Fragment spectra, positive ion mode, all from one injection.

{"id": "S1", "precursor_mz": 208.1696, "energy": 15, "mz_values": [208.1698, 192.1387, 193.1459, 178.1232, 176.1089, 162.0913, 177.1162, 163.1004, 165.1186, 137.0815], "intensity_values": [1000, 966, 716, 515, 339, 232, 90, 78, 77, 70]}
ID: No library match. Candidate ion formulas, none certain: C13H22NO+ (score 0.59, explains 40%). If right, neutral C13H21NO, [M+H]+. Assuming C13H22NO+: fragment formulas: 192.1387 C12H18NO+, 178.1232 C11H16NO+. Retention time: 976 s.

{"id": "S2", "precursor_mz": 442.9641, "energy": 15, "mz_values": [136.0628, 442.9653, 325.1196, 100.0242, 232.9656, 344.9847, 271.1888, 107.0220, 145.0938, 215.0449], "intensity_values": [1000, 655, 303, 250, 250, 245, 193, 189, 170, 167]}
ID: Best ion formula, uncertain: C9H14KN2O12P2+. A better scan would help confirm this. Retention time: 659 s.

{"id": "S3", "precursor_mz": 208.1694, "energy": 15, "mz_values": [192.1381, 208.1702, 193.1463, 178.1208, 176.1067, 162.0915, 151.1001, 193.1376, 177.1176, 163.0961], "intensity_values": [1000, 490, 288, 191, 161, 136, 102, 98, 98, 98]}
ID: Best ion formula, uncertain: C13H22NO+. Retention time: 944 s.
Peaks:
  151.1001 C9H13NO+•
  192.1381 C12H18NO+ loss of CH4
  193.1463 C12H19NO+•
  208.1702 C13H22NO+ (precursor)
Chance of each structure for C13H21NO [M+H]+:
  0.14 CC(C)(C)c1ccc(O)c(C(C)(C)C)n1 (in silico)
  0.86 none of these

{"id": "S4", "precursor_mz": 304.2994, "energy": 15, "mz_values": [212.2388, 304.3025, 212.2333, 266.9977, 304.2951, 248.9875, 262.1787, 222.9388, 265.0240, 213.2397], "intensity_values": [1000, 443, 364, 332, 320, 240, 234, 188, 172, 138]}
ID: Best ion formula, uncertain: C21H38N+. Some main peaks are unassigned, so the spectrum may be mixed. Retention time: 970 s.

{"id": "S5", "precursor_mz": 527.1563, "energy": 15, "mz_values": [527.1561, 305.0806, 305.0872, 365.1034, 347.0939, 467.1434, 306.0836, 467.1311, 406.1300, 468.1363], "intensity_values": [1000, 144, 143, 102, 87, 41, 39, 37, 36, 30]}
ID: The ion is C18H32NaO16+. A better scan would help confirm this. Retention time: 797 s.

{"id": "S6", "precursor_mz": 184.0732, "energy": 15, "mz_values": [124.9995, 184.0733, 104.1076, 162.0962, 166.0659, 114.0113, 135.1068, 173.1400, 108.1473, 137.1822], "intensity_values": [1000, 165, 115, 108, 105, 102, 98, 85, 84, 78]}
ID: Best ion formula, uncertain: C5H15NO4P+. Class: Organic phosphoric acids and derivatives. Retention time: 806 s.
Peaks:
  104.1076 C5H14NO+ loss of HPO3
  124.9995 C2H6O4P+ loss of C3H9N
  184.0733 C5H15NO4P+ (precursor)
Chance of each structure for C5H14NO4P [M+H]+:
  0.19 Phosphocholine, C[N+](C)(C)CCOP(=O)([O-])O
  0.81 none of these

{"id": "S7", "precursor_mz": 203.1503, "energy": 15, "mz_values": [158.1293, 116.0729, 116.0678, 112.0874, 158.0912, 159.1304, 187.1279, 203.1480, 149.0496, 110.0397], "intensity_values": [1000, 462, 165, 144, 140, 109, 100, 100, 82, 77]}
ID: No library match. Formula: undetermined. Losses from the precursor: CH3NO to 158.1293, C3H9NO2 to 112.0874. Retention time: 932 s.

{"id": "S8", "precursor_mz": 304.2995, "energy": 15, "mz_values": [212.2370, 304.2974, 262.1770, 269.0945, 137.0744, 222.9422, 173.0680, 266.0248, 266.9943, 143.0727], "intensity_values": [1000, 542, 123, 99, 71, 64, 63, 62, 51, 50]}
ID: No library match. Candidate ion formulas, none certain: C21H38N+ (score 0.10, explains 22%). Retention time: 921 s.

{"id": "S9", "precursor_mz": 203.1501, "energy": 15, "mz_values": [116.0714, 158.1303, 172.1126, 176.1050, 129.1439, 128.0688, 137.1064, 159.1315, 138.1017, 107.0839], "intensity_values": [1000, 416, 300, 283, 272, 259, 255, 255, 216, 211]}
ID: Best ion formula, uncertain: C8H19N4O2+. This spectrum alone may not be enough to confirm it. Some main peaks are unassigned, so the spectrum may be mixed. Retention time: 918 s.

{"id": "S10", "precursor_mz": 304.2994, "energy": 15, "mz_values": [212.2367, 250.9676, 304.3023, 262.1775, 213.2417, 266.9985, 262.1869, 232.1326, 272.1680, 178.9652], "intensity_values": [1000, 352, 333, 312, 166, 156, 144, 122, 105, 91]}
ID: [M]+ of C21H38N; a weak lead is Benzododecinium, CCCCCCCCCCCC[N+](C)(C)Cc1ccccc1 or something close to it. Retention time: 955 s.

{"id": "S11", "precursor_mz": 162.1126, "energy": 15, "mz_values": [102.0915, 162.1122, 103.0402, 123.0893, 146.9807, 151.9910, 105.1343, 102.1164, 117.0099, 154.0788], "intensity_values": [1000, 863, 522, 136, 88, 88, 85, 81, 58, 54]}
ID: Best ion formula, uncertain: C7H16NO3+. Retention time: 610 s.
Peaks:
  102.0915 C5H12NO+ loss of C2H4O2
  162.1122 C7H16NO3+ (precursor)
Chance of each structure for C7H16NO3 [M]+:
  0.49 Carnitine, C[N+](C)(C)CC(O)CC(=O)O
  0.51 none of these

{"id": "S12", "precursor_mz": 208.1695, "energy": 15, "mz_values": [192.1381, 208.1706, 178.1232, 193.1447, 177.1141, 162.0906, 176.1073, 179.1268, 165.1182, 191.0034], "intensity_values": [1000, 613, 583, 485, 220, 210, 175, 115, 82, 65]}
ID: Ion C13H22NO+, likely [M+H]+ of C13H21NO; structure open. A better scan would help confirm this. Retention time: 959 s.
Peaks:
  178.1232 C11H16NO+ loss of C2H6
  192.1381 C12H18NO+ loss of CH4
  208.1706 C13H22NO+ (precursor)

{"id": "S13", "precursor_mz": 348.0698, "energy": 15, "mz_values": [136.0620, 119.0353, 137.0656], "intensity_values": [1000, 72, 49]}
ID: [M+H]+ of C10H14N5O7P; probably adenosine 5'-monophosphate, Nc1ncnc2c1ncn2C1OC(COP(=O)(O)O)C(O)C1O or a near isomer. Retention time: 658 s.
Peaks:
  119.0353 C5H3N4+
  136.0620 C5H6N5+
Chance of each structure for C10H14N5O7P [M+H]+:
  0.30 adenosine 5'-monophosphate, Nc1ncnc2c1ncn2C1OC(COP(=O)(O)O)C(O)C1O
  0.05 3'-AMP, Nc1ncnc2c1ncn2C1OC(CO)C(OP(=O)(O)O)C1O
  0.04 2'-Adenylic acid, Nc1ncnc2c1ncn2C1OC(CO)C(O)C1OP(=O)(O)O
  0.61 none of these

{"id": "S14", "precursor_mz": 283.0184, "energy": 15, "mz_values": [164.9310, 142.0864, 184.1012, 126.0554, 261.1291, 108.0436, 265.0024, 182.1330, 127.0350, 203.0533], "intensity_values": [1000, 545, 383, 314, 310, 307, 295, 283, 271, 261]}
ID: Best ion formula, uncertain: C6H13NaO9P+. A better scan would help confirm this. Some main peaks are unassigned, so the spectrum may be mixed. Retention time: 726 s.

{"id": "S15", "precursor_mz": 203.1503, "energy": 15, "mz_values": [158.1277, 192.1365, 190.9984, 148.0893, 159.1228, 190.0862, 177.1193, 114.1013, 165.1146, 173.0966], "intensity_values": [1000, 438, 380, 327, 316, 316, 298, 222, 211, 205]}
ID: Best ion formula, uncertain: C8H19N4O2+. This spectrum alone may not be enough to confirm it. Some main peaks are unassigned, so the spectrum may be mixed. Retention time: 967 s.

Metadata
Mass spectrometer: Waters SYNAPT G2-S
